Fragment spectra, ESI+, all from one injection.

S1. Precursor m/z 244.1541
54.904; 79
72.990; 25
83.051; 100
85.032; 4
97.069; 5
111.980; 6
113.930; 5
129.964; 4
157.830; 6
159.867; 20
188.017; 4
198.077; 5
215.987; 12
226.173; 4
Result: Ion formula probably C12H22NO4+. Much of the strong signal is not assigned to this ion. It comes off at 2244 s.

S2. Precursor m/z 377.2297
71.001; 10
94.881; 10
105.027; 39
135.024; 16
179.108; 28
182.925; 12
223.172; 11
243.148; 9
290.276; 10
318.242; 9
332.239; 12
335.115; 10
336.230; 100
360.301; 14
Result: Ion formula probably C20H34NaO5+. It comes off at 2244 s.

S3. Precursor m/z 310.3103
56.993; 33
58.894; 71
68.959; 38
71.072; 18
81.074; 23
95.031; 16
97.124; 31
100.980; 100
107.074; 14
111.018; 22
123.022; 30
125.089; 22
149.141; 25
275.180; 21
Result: Ion formula probably C20H40NO+. A better scan would help confirm this. Much of the strong signal is not assigned to this ion. It comes off at 2244 s.

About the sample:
Organism: Homo sapiens
Acquired on: Orbitrap Eclipse
Preparation in this study: NIST SRM 1950 plasma lipid extract, capillary nanoLC, nanoelectrospray, Orbitrap Eclipse; data-dependent MS/MS acquired in Orbitrap or linear ion trap.
Study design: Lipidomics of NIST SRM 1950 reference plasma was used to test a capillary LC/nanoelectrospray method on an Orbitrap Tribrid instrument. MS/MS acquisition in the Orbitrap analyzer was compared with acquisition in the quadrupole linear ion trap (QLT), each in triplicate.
Method: MS/MS in quadrupole linear ion trap
Material: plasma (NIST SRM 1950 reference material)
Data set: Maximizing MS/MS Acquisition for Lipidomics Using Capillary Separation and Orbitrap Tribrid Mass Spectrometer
